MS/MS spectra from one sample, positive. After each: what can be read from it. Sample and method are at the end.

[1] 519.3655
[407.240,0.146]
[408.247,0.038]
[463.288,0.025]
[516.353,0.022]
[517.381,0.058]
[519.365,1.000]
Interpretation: C29H52NaO6+; most likely C29H52O6 as [M+Na]+. No structure assigned. Eluted at 387 s.
Peaks: 407.240 C21H36NaO6+ | 519.365 C29H52NaO6+ (precursor)

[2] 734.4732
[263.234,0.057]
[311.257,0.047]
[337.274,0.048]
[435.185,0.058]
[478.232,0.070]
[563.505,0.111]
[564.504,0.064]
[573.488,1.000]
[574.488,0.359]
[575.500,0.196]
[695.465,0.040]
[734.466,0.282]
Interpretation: Tentatively the lipid PE 34:4 (C39H70NO8P, [M+Na]+). Eluted at 306 s.
Peaks: 263.234 C16H32NaO+ | 311.257 C19H35O3+ | 337.274 C21H37O3+ | 478.232 C23H38NNaO6P+ | 563.505 C36H67O4+ | 573.488 C37H65O4+ | 575.500 C35H68NaO4+ | 734.466 C39H70NNaO8P+ (precursor)

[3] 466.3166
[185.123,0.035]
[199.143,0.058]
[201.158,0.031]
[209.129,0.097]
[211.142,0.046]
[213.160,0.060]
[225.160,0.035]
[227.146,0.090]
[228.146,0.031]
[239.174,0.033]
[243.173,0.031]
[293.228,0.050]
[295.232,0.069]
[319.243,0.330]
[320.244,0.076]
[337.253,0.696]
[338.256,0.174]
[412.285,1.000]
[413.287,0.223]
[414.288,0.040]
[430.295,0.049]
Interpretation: Tentatively glycocholic acid, CC(CCC(=O)NCC(=O)O)C1CCC2C3C(O)CC4CC(O)CCC4(C)C3CC(O)C12C (C26H43NO6, [M+H]+). Eluted at 81 s.
Chance of each structure for C26H43NO6 [M+H]+: glycocholic acid, CC(CCC(=O)NCC(=O)O)C1CCC2C3C(O)CC4CC(O)CCC4(C)C3CC(O)C12C: 0.56 | CC(CCC(=O)NCC(=O)O)C1CCC2C3(O)CCC4CC(O)CCC4(C)C3CC(O)C12C: 0.06 | none of these: 0.38
Peaks: 319.243 C24H31+ | 337.253 C24H33O+ | 412.285 C26H38NO3+ (3 H2O lost) | 430.295 C26H40NO4+ (2 H2O lost)

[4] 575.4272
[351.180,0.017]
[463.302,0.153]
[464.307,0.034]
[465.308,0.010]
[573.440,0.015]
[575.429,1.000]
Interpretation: C33H60NaO6+; most likely C33H60O6 as [M+Na]+. No structure assigned. Eluted at 425 s.
Chance of each structure for C33H60O6 [M+Na]+: tris(2-ethylhexyl) cyclohexane-1,2,4-tricarboxylate, CCCCC(CC)COC(=O)C1CCC(C(=O)OCC(CC)CCCC)C(C(=O)OCC(CC)CCCC)C1: 0.30 | tris(2-ethylhexyl) cyclohexane-1,3,5-tricarboxylate, CCCCC(CC)COC(=O)C1CC(C(=O)OCC(CC)CCCC)CC(C(=O)OCC(CC)CCCC)C1: 0.10 | tris(2-ethylhexyl) cyclohexane-1,2,3-tricarboxylate, CCCCC(CC)COC(=O)C1CCCC(C(=O)OCC(CC)CCCC)C1C(=O)OCC(CC)CCCC: 0.04 | tris(6-methylheptyl) cyclohexane-1,2,4-tricarboxylate, CC(C)CCCCCOC(=O)C1CCC(C(=O)OCCCCCC(C)C)C(C(=O)OCCCCCC(C)C)C1: 0.03 | none of these: 0.53
Peaks: 463.302 C25H44NaO6+ | 575.429 C33H60NaO6+ (precursor)

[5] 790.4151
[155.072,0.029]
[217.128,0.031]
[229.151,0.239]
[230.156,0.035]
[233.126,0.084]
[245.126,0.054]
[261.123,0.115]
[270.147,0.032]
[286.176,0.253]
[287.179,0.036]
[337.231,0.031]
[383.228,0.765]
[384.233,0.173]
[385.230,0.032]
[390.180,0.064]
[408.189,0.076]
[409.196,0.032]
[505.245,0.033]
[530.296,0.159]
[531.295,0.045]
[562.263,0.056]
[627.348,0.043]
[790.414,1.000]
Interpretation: [M+H]+ of C41H55N7O9; a weak lead is CCC(C)C(NC(=O)C1CCCN1C(=O)CNC(=O)C1CCCN1C(=O)C(Cc1ccccc1)NC(=O)C1CCCN1C(=O)C(N)Cc1ccc(O)cc1)C(=O)O or something close to it. Eluted at 80 s.
Chance of each structure for C41H55N7O9 [M+H]+: CCC(C)C(NC(=O)C1CCCN1C(=O)CNC(=O)C1CCCN1C(=O)C(Cc1ccccc1)NC(=O)C1CCCN1C(=O)C(N)Cc1ccc(O)cc1)C(=O)O: 0.68 | none of these: 0.32
Peaks: 261.123 C14H17N2O3+ | 286.176 C13H24N3O4+ | 530.296 C27H40N5O6+ | 562.263 C25H36N7O8+ | 627.348 C32H47N6O7+ | 790.414 C41H56N7O9+ (precursor)

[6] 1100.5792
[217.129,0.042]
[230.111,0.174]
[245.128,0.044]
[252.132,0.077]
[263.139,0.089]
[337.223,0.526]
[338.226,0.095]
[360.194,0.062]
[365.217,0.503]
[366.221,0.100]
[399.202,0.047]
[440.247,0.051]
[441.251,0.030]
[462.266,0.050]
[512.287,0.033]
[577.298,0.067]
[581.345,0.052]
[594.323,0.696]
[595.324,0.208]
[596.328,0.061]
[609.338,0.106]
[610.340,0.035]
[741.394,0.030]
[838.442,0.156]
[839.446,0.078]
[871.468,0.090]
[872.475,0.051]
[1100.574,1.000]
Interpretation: Composition C55H78N11O13+; not identified further. Likely class: Carboxylic acids and derivatives. Eluted at 79 s.
Peaks: 217.129 C8H17N4O3+ | 245.128 C14H17N2O2+ | 263.139 C14H19N2O3+ | 1100.574 C55H78N11O13+ (precursor)

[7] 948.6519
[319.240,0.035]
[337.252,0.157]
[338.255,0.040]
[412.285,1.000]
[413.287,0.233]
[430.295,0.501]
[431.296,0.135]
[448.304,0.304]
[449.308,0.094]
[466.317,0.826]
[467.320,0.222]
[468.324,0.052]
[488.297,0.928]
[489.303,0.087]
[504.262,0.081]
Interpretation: [2M+NH4]+ of C26H43NO6; probably glycocholic acid, CC(CCC(=O)NCC(=O)O)C1CCC2C3C(O)CC4CC(O)CCC4(C)C3CC(O)C12C or a near isomer. This ion alone may not settle the call. Eluted at 89 s.
Peaks: 337.252 C24H33O+ | 412.285 C26H38NO3+ | 430.295 C26H40NO4+ | 448.304 C26H42NO5+ | 466.317 C26H44NO6+ | 488.297 C23H42N3O8+

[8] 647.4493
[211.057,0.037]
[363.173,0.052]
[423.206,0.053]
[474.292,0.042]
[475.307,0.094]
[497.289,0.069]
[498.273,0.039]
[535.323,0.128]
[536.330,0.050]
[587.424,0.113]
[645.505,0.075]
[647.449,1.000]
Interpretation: Tentative composition C36H64NaO8+. Eluted at 410 s.

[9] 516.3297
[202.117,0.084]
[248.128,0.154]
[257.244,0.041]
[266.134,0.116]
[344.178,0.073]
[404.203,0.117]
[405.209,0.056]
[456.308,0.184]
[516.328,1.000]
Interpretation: Tentative composition C28H47NNaO6+. This scan alone may not settle the call. Eluted at 285 s.
Peaks: 248.128 C14H18NO3+ | 404.203 C20H31NNaO6+ | 456.308 C26H43NNaO4+ (C2H4O2 lost) | 516.328 C28H47NNaO6+ (precursor)

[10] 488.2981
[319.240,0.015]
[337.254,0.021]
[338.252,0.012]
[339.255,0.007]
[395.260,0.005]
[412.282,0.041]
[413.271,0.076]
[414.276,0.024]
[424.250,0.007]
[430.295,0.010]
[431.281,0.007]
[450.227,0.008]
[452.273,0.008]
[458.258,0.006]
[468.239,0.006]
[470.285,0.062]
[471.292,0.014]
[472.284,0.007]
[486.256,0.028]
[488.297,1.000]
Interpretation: Tentatively glycocholic acid, CC(CCC(=O)NCC(=O)O)C1CCC2C3C(O)CC4CC(O)CCC4(C)C3CC(O)C12C (C26H43NO6, [M+Na]+). Eluted at 89 s.

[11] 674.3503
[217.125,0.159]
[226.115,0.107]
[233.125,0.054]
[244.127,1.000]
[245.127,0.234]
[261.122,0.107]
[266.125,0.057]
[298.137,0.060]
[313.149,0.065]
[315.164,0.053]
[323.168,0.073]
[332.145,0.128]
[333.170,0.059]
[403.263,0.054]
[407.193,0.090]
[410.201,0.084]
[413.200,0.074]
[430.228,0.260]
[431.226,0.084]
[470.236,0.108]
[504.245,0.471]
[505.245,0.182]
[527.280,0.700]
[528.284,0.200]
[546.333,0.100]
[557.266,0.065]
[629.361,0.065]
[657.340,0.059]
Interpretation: Tentative composition C32H48N7O9+. Eluted at 70 s.
Chance of each structure for C32H47N7O9 [M+H]+: CC(N)C(=O)NC(C(=O)N1CCCC1C(=O)NC(Cc1ccc(O)cc1)C(=O)N1CCCC1C(=O)NC(CCC(N)=O)C(=O)O)C(C)C: 0.21 | none of these: 0.79
Peaks: 226.115 C5H16N5O5+ | 233.125 C8H17N4O4+ | 244.127 C8H16N6O3+• | 261.122 C12H15N5O2+• | 266.125 C11H16N5O3+ | 313.149 C12H25O9+ | 315.164 C12H27O9+ | 323.168 C10H23N6O6+ | 332.145 C13H22N3O7+ | 407.193 C19H27N4O6+ | 413.200 C13H29N6O9+ | 430.228 C18H32N5O7+ | 470.236 C19H32N7O7+ | 504.245 C24H34N5O7+ | 505.245 C27H37O9+ | 527.280 C23H39N6O8+ | 546.333 C31H42N6O3+•

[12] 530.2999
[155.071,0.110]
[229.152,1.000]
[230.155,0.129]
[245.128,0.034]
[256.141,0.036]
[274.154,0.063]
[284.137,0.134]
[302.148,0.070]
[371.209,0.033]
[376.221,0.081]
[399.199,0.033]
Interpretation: Composition C27H40N5O6+; not identified further. Eluted at 79 s.

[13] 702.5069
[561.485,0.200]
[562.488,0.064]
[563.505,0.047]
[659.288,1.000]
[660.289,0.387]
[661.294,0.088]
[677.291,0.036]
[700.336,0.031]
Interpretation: Composition C38H73NO8P+; not identified further. Some main peaks are unassigned, so the spectrum may be mixed. Eluted at 262 s.

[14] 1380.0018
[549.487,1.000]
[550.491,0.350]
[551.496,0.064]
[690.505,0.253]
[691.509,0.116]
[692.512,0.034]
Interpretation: Tentative composition C74H145N2O16P2+. This ion alone may not settle the call. Some main peaks are unassigned, so the spectrum may be mixed. Eluted at 299 s.

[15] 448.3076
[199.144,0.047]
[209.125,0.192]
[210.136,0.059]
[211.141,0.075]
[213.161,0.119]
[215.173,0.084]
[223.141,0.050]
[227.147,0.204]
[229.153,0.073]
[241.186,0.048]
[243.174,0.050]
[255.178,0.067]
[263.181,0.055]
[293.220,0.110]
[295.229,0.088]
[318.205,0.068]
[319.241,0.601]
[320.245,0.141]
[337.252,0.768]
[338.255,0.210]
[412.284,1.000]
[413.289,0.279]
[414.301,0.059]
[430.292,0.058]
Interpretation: [M+H-H2O]+ of C26H43NO6; a weak lead is glycocholic acid, CC(CCC(=O)NCC(=O)O)C1CCC2C3C(O)CC4CC(O)CCC4(C)C3CC(O)C12C or something close to it. Eluted at 91 s.
Chance of each structure for C26H43NO6 [M+H-H2O]+: CC(CCC(=O)NCC(=O)O)C1CCC2C3CC(O)C4CC(O)CCC4(C)C3CC(O)C12C: 0.10 | glycocholic acid, CC(CCC(=O)NCC(=O)O)C1CCC2C3C(O)CC4CC(O)CCC4(C)C3CC(O)C12C: 0.08 | none of these: 0.82
Peaks: 243.174 C17H23O+ | 318.205 C19H28NO3+ | 319.241 C24H31+ | 337.252 C24H33O+ | 412.284 C26H38NO3+ (2 H2O lost)

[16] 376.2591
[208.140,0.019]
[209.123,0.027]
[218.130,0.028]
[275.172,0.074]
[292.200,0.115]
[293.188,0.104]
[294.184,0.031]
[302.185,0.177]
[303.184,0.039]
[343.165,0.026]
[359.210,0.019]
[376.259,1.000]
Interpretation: Tentatively CC(C)(C)C(=O)Nc1cc(NC(=O)C(C)(C)C)cc(NC(=O)C(C)(C)C)c1 (C21H33N3O3, [M+H]+). Likely class: Benzene and substituted derivatives. Eluted at 117 s.
Chance of each structure for C21H33N3O3 [M+H]+: CC(C)(C)C(=O)Nc1cc(NC(=O)C(C)(C)C)cc(NC(=O)C(C)(C)C)c1: 0.68 | none of these: 0.32
Peaks: 218.130 C14H18O2+• | 293.188 C19H23N3+• | 294.184 C20H24NO+ (CH10N2O2 lost) | 302.185 C17H24N3O2+ (C4H10O lost) | 303.184 C18H25NO3+• | 376.259 C21H34N3O3+ (precursor)

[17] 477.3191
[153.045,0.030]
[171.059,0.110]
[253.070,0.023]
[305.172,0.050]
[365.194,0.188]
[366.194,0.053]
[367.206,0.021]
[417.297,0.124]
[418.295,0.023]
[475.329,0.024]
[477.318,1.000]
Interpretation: Tentative composition C26H46NaO6+. Eluted at 342 s.
Peaks: 305.172 C16H26NaO4+ | 365.194 C18H30NaO6+ | 417.297 C24H42NaO4+ (C2H4O2 lost) | 477.318 C26H46NaO6+ (precursor)

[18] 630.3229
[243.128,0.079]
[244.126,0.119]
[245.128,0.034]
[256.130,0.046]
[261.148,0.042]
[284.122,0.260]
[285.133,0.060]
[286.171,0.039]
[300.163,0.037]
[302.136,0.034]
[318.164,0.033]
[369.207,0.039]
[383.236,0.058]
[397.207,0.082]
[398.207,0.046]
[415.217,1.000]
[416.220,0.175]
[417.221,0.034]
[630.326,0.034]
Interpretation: C30H44N7O8+; most likely C30H43N7O8 as [M+H]+. No structure assigned. Likely class: Polypeptides. This scan alone may not settle the call. Eluted at 70 s.
Chance of each structure for C30H43N7O8 [M+H]+: NCCCCC(NC(=O)C1CCC(=O)N1)C(=O)NC(Cc1ccccc1)C(=O)N1CCCC1C(=O)NC(CCC(N)=O)C(=O)O (in silico): 0.18 | none of these: 0.82
Peaks: 244.126 C5H18N5O6+ | 261.148 C16H21O3+ | 285.133 C14H21O6+ | 397.207 C18H29N4O6+ | 398.207 C22H28N3O4+ | 415.217 C16H29N7O6+• | 630.326 C30H44N7O8+ (precursor)

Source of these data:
Source: Pseudomonas fluorescens
Acquired on: Bruker micrOTOF II
Method: Bruker micrOTOF II LC-MS/MS
Setting: wheat rhizosphere
Study: Large Pseudomonas UK Collection
Tags: proteomics
